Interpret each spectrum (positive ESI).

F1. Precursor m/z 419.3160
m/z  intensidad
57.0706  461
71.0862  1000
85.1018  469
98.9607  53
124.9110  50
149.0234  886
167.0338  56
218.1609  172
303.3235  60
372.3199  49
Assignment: C26H43O4+; most likely C26H42O4 as [M+H]+. No structure assigned. Likely class: Benzene and substituted derivatives. (p = 0.96). Eluted at 189 s.
Ranked candidates for C26H42O4 [M+H]+: Diisononyl phthalate, CC(C)CCCCCCOC(=O)c1ccccc1C(=O)OCCCCCCC(C)C (30%); Bis(3,5,5-trimethylhexyl) phthalate, CC(CCOC(=O)c1ccccc1C(=O)OCCC(C)CC(C)(C)C)CC(C)(C)C (5%); bis(2,4-dimethylheptyl) benzene-1,2-dicarboxylate, CCCC(C)CC(C)COC(=O)c1ccccc1C(=O)OCC(C)CC(C)CCC (3%); other (62%)
Fragment ions: m/z 57.0706 C4H9+; m/z 71.0862 C5H11+; m/z 85.1018 C6H13+; m/z 149.0234 C8H5O3+; m/z 167.0338 C8H7O4+

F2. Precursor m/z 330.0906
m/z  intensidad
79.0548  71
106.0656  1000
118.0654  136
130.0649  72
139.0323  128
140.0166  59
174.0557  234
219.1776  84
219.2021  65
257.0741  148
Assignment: C16H16N3O3S+; most likely C16H15N3O3S as [M+H]+. No structure assigned. (p = 0.76). Eluted at 153 s.
Fragment ions: m/z 79.0548 C6H7+; m/z 106.0656 C7H8N+; m/z 118.0654 C8H8N+; m/z 130.0649 C9H8N+; m/z 139.0323 C6H7N2S+; m/z 140.0166 C6H6NOS+; m/z 174.0557 C10H8NO2+; m/z 257.0741 C14H13N2OS+ loss of C2H3NO2

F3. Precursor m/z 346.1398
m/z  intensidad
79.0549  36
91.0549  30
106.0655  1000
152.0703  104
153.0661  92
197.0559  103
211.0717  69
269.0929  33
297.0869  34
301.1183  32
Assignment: Tentative composition C17H20N3O5+. (p = 0.81). Eluted at 207 s.
Fragment ions: m/z 106.0655 C7H8N+; m/z 152.0703 C8H10NO2+; m/z 153.0661 C7H9N2O2+; m/z 197.0559 C8H9N2O4+; m/z 211.0717 C9H11N2O4+

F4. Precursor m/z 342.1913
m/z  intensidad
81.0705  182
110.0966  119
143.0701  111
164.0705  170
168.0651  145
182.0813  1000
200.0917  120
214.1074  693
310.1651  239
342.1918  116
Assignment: [M+H]+ of C17H27NO6; a weak lead is COC(=O)C1(C(O)C2C=CCCC2)N(C)C(=O)C(CCO)C1(C)O or something close to it. (p = 0.51). Eluted at 202 s.
Ranked candidates for C17H27NO6 [M+H]+: COC(=O)C1(C(O)C2C=CCCC2)N(C)C(=O)C(CCO)C1(C)O (26%); other (74%)
Fragment ions: m/z 81.0705 C6H9+; m/z 110.0966 C7H12N+; m/z 143.0701 C7H11O3+; m/z 164.0705 C9H10NO2+; m/z 168.0651 C8H10NO3+; m/z 182.0813 C9H12NO3+; m/z 200.0917 C9H14NO4+; m/z 214.1074 C10H16NO4+; m/z 310.1651 C16H24NO5+ loss of CH4O; m/z 342.1918 C17H28NO6+ (precursor)

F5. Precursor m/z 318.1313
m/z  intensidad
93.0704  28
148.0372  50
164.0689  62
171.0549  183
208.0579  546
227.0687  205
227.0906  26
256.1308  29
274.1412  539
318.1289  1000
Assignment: Neutral losses: CO2 to 274.1412, C3H9NO2 to 227.0687. Low-mass fragments fit 93.0704 C7H9+. Tentative formulas, best first: C15H21NNaO5+, score 0.23; C10H25NO8P+, score 0.15. Eluted at 228 s.

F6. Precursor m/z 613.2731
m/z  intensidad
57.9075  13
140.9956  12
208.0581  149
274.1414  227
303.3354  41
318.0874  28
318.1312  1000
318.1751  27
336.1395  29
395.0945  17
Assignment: Tentative composition C30H42N2NaO10+. Likely class: Carboxylic acids and derivatives. (p = 0.83). Eluted at 230 s.
Fragment ions: m/z 208.0581 C8H11NNaO4+; m/z 274.1414 C14H21NNaO3+; m/z 318.1312 C15H21NNaO5+

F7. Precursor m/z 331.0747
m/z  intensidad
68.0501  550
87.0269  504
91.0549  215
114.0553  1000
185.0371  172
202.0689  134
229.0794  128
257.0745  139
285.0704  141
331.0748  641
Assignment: Tentative composition C16H15N2O4S+. (p = 0.82). Eluted at 209 s.
Ranked candidates for C16H16N2O5S [M+H-H2O]+: CC1=C(C(=O)O)N2C(=O)C(NC(=O)Cc3ccccc3)C2[S+]([O-])C1 (20%); other (80%)
Fragment ions: m/z 68.0501 C4H6N+; m/z 87.0269 C4H7S+; m/z 91.0549 C7H7+; m/z 114.0553 C5H8NO2+; m/z 202.0689 C12H12NS+; m/z 229.0794 C13H13N2S+; m/z 257.0745 C14H13N2OS+ loss of C2H2O3; m/z 285.0704 C15H13N2O2S+ loss of CH2O2; m/z 331.0748 C16H15N2O4S+ (precursor)

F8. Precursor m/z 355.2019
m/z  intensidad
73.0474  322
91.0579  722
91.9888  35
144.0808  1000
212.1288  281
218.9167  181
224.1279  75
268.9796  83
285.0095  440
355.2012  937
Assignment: Composition C21H27N2O3+; not identified further. Eluted at 184 s.

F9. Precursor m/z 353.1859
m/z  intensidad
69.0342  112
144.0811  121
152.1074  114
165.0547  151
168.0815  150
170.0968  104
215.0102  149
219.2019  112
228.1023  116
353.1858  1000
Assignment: Tentatively CCC12CC(C(=O)OC)C3=Nc4ccccc4C34CCN(CC3OC31)C42 (C21H24N2O3, [M+H]+). (p = 0.52). Eluted at 251 s.
Ranked candidates for C21H24N2O3 [M+H]+: CCC12CC(C(=O)OC)C3=Nc4ccccc4C34CCN(CC3OC31)C42 (52%); CCC12CCC(=O)N3CCC4(C(=C(C(=O)OC)C1)Nc1ccccc14)C32 (9%); CCC1CC2CC(C(=O)OC)=C3Nc4ccccc4C34CCN(C1=O)C24 (9%); other (30%)
Fragment ions: m/z 69.0342 C4H5O+; m/z 144.0811 C10H10N+; m/z 152.1074 C9H14NO+; m/z 165.0547 C9H9O3+; m/z 168.0815 C12H10N+; m/z 170.0968 C12H12N+; m/z 228.1023 C14H14NO2+; m/z 353.1858 C21H25N2O3+ (precursor)

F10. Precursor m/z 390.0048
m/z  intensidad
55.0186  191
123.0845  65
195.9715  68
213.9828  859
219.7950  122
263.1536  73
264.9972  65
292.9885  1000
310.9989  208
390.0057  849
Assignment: Tentative formulas, best first: C11H8N3O13+, score 0.10. Eluted at 267 s.

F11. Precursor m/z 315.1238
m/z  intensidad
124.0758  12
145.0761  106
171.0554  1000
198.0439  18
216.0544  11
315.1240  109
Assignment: [M+H]+ of C19H14N4O, probably 1,3-di(quinolin-6-yl)urea, O=C(Nc1ccc2ncccc2c1)Nc1ccc2ncccc2c1. Likely class: Quinolines and derivatives. (p = 0.70). Eluted at 231 s.
Ranked candidates for C19H14N4O [M+H]+: 1,3-di(quinolin-6-yl)urea, O=C(Nc1ccc2ncccc2c1)Nc1ccc2ncccc2c1 (70%); other (30%)
Fragment ions: m/z 145.0761 C9H9N2+ (piece *Nc1ccc2ncccc2c1); m/z 171.0554 C10H7N2O+ (piece *C(=O)Nc1ccc2ncccc2c1); m/z 315.1240 C19H15N4O+ (precursor)

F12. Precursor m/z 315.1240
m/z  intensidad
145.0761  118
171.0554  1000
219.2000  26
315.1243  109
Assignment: C19H15N4O+; most likely C19H14N4O as [M+H]+. No structure assigned. (p = 0.89). Eluted at 156 s.
Ranked candidates for C19H14N4O [M+H]+: 1,3-di(quinolin-6-yl)urea, O=C(Nc1ccc2ncccc2c1)Nc1ccc2ncccc2c1 (27%); 1,3-di(quinolin-8-yl)urea, O=C(Nc1cccc2cccnc12)Nc1cccc2cccnc12 (7%); 1,3-di(isoquinolin-5-yl)urea, O=C(Nc1cccc2cnccc12)Nc1cccc2cnccc12 (4%); 1,3-di(quinolin-5-yl)urea, O=C(Nc1cccc2ncccc12)Nc1cccc2ncccc12 (3%); other (59%)
Fragment ions: m/z 145.0761 C9H9N2+; m/z 171.0554 C10H7N2O+; m/z 315.1243 C19H15N4O+ (precursor)

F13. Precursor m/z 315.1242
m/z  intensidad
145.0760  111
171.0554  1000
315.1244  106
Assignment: C19H15N4O+; most likely C19H14N4O as [M+H]+. No structure assigned. (p = 0.89). Eluted at 199 s.
Ranked candidates for C19H14N4O [M+H]+: 1,3-di(quinolin-6-yl)urea, O=C(Nc1ccc2ncccc2c1)Nc1ccc2ncccc2c1 (27%); 1,3-di(quinolin-8-yl)urea, O=C(Nc1cccc2cccnc12)Nc1cccc2cccnc12 (7%); 1,3-di(isoquinolin-5-yl)urea, O=C(Nc1cccc2cnccc12)Nc1cccc2cnccc12 (4%); 1,3-di(quinolin-5-yl)urea, O=C(Nc1cccc2ncccc12)Nc1cccc2ncccc12 (3%); other (59%)
Fragment ions: m/z 145.0760 C9H9N2+; m/z 171.0554 C10H7N2O+; m/z 315.1244 C19H15N4O+ (precursor)

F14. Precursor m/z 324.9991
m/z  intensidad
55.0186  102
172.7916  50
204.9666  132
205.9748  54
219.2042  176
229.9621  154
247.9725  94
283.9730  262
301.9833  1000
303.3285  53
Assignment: Reads as inorganic or metal-containing ion. (p = 0.80). Eluted at 266 s.

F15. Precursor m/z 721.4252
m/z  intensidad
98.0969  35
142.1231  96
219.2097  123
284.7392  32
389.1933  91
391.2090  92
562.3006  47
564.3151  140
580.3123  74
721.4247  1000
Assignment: [M+Na]+ of C36H62N2O11, probably COC1C(O)CC(=O)OC(C)CC=CC=CC(OC2CCC(N(C)C)C(C)O2)C(C)CC(CC=O)C1OC1OC(C)C(O)C(N(C)C)C1O. Likely class: Organooxygen compounds. (p = 0.76). Eluted at 247 s.
Ranked candidates for C36H62N2O11 [M+Na]+: COC1C(O)CC(=O)OC(C)CC=CC=CC(OC2CCC(N(C)C)C(C)O2)C(C)CC(CC=O)C1OC1OC(C)C(O)C(N(C)C)C1O (76%); COC1C(O)CC(=O)OC(C)CC=CC=CC(OC2CC(N(C)C)CC(C)O2)C(C)CC(CC=O)C1OC1OC(C)C(O)C(N(C)C)C1O (in silico) (3%); other (21%)
Fragment ions: m/z 98.0969 C6H12N+; m/z 142.1231 C8H16NO+ (piece *C1CCC(N(C)C)C(C)O1); m/z 562.3006 C28H45NNaO9+; m/z 564.3151 C28H47NNaO9+; m/z 580.3123 C30H46NO10+; m/z 721.4247 C36H62N2NaO11+ (precursor)

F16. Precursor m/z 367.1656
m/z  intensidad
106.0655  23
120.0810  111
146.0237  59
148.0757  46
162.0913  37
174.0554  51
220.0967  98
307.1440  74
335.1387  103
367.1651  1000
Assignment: C21H23N2O4+; most likely C21H22N2O4 as [M+H]+. No structure assigned. (p = 0.71). Eluted at 192 s.
Fragment ions: m/z 106.0655 C7H8N+; m/z 120.0810 C8H10N+; m/z 148.0757 C9H10NO+; m/z 162.0913 C10H12NO+; m/z 174.0554 C10H8NO2+; m/z 220.0967 C12H14NO3+; m/z 307.1440 C19H19N2O2+ loss of C2H4O2; m/z 335.1387 C20H19N2O3+ loss of CH4O; m/z 367.1651 C21H23N2O4+ (precursor)

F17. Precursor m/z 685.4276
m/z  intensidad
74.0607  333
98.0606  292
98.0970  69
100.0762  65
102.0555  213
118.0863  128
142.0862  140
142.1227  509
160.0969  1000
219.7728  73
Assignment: Tentative composition C35H61N2O11+. (p = 0.63). Eluted at 274 s.
Fragment ions: m/z 74.0607 C3H8NO+; m/z 98.0606 C5H8NO+; m/z 98.0970 C6H12N+; m/z 100.0762 C5H10NO+; m/z 102.0555 C4H8NO2+; m/z 118.0863 C5H12NO2+; m/z 142.0862 C7H12NO2+; m/z 142.1227 C8H16NO+; m/z 160.0969 C7H14NO3+

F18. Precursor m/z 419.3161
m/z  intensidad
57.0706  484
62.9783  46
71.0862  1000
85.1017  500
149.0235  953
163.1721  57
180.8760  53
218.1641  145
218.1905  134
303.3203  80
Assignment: C26H43O4+; most likely C26H42O4 as [M+H]+. No structure assigned. Likely class: Benzene and substituted derivatives. (p = 0.96). Eluted at 168 s.
Ranked candidates for C26H42O4 [M+H]+: Diisononyl phthalate, CC(C)CCCCCCOC(=O)c1ccccc1C(=O)OCCCCCCC(C)C (30%); Bis(3,5,5-trimethylhexyl) phthalate, CC(CCOC(=O)c1ccccc1C(=O)OCCC(C)CC(C)(C)C)CC(C)(C)C (5%); bis(2,4-dimethylheptyl) benzene-1,2-dicarboxylate, CCCC(C)CC(C)COC(=O)c1ccccc1C(=O)OCC(C)CC(C)CCC (3%); other (62%)
Fragment ions: m/z 57.0706 C4H9+; m/z 71.0862 C5H11+; m/z 85.1017 C6H13+; m/z 149.0235 C8H5O3+

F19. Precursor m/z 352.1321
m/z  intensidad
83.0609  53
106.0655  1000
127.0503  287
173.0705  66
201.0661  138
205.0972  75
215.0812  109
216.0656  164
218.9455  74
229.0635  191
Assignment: Low-mass fragments fit 127.0503 C5H7N2O2+, 106.0655 C7H8N+, 83.0609 C4H7N2+. Tentative formulas, best first: C16H22N3O4S+, score 0.19. Eluted at 155 s.

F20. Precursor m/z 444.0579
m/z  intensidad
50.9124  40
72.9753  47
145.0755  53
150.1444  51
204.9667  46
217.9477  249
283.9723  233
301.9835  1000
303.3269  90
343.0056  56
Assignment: Reads as inorganic or metal-containing ion. (p = 0.80). Eluted at 164 s.

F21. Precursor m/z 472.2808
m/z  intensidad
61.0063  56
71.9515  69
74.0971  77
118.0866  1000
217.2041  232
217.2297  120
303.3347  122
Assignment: Low-mass fragments fit 118.0866 C5H12NO2+. Tentative formulas, best first: C26H38N3O5+, score 0.12. Eluted at 257 s.

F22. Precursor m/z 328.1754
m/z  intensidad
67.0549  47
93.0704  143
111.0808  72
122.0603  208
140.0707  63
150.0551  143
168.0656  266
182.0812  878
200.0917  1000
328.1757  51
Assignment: Tentatively COC(=O)C1(C(O)C2C=CCCC2)NC(=O)C(CCO)C1(C)O (C16H25NO6, [M+H]+). Likely class: Carboxylic acids and derivatives. (p = 0.53). Eluted at 273 s.
Ranked candidates for C16H25NO6 [M+H]+: COC(=O)C1(C(O)C2C=CCCC2)NC(=O)C(CCO)C1(C)O (53%); other (47%)
Fragment ions: m/z 67.0549 C5H7+; m/z 93.0704 C7H9+; m/z 111.0808 C7H11O+; m/z 122.0603 C7H8NO+; m/z 140.0707 C7H10NO2+; m/z 150.0551 C8H8NO2+; m/z 168.0656 C8H10NO3+; m/z 182.0812 C9H12NO3+; m/z 200.0917 C9H14NO4+; m/z 328.1757 C16H26NO6+ (precursor)

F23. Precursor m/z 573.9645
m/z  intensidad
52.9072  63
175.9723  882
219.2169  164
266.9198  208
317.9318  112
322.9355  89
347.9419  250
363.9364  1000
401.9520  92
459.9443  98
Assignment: Reads as inorganic or metal-containing ion. (p = 0.80). Eluted at 259 s.

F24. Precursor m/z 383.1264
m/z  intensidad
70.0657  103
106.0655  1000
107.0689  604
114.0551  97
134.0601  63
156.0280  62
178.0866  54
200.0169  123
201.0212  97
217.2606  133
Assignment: Low-mass fragments fit 114.0551 C5H8NO2+, 106.0655 C7H8N+. Eluted at 211 s.

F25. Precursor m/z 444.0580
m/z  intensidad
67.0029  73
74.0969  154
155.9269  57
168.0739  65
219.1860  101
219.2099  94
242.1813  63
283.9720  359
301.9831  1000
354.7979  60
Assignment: Reads as inorganic or metal-containing ion. (p = 0.80). Eluted at 191 s.

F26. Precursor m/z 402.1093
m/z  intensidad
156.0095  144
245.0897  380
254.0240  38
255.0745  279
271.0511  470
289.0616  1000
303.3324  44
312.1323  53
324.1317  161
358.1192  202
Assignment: Tentative composition C17H21N3NaO5S+. Likely class: Carboxylic acids and derivatives. (p = 0.82). Eluted at 210 s.
Fragment ions: m/z 156.0095 C4H7NNaO2S+; m/z 245.0897 C11H14N2NaO3+; m/z 255.0745 C12H12N2NaO3+; m/z 271.0511 C12H12N2NaO2S+; m/z 289.0616 C12H14N2NaO3S+; m/z 312.1323 C15H19N3NaO3+ loss of C2H2O2S; m/z 324.1317 C16H19N3NaO3+ loss of CH2O2S; m/z 358.1192 C16H21N3NaO3S+ loss of CO2

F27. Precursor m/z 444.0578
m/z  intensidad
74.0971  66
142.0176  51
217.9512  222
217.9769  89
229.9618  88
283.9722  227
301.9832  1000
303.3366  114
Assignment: Reads as inorganic or metal-containing ion. (p = 0.80). Eluted at 226 s.

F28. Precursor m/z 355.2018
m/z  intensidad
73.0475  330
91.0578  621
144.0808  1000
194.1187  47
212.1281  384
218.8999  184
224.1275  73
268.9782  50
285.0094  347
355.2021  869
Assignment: Composition C21H27N2O3+; not identified further. Eluted at 161 s.

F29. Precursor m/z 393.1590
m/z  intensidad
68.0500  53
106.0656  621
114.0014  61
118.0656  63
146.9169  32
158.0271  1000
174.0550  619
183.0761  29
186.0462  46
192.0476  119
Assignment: Tentative formulas, best first: C18H25N4O4S+, score 0.62. If right, neutral C18H24N4O4S, [M+H]+. If C18H25N4O4S+: main product ions: 192.0476 C10H10NOS+, 174.0550 C10H8NO2+, 158.0271 C6H8NO2S+, 118.0656 C8H8N+, 114.0014 C4H4NOS+, 106.0656 C7H8N+, 68.0500 C4H6N+. Eluted at 151 s.

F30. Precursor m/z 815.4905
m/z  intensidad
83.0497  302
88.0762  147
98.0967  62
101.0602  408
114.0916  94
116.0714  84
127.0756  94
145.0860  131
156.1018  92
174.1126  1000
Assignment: Tentatively COC1C(O)CC(=O)OC(C)CC=CC=CC(OC2CCC(N)C(C)O2)C(C)CC(CC=O)C1OC1OC(C)C(OC2CC(C)(O)C(O)C(C)O2)C(N(C)C)C1O (C41H70N2O14, [M+H]+). (p = 0.60). Eluted at 273 s.
Ranked candidates for C41H70N2O14 [M+H]+: COC1C(O)CC(=O)OC(C)CC=CC=CC(OC2CCC(N)C(C)O2)C(C)CC(CC=O)C1OC1OC(C)C(OC2CC(C)(O)C(O)C(C)O2)C(N(C)C)C1O (60%); other (40%)
Fragment ions: m/z 83.0497 C5H7O+; m/z 88.0762 C4H10NO+; m/z 98.0967 C6H12N+; m/z 101.0602 C5H9O2+; m/z 114.0916 C6H12NO+; m/z 116.0714 C5H10NO2+; m/z 127.0756 C7H11O2+; m/z 145.0860 C7H13O3+; m/z 156.1018 C8H14NO2+; m/z 174.1126 C8H16NO3+

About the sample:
Mass spectrometer: Q Exactive HF
Preparation in this study: Mixture of known natural product standards analysed on a Q Exactive HF with DDA MS/MS or all-ion fragmentation.
Method: data dependent acquisition MS/MS (DDA), Q Exactive HF
Run type: standard
Material: mixture of known natural products
Data set: DDA MS/MS and AIF of a mixture of known Natural Products.
Keywords: DDA, AIF, Natural Products
MassIVE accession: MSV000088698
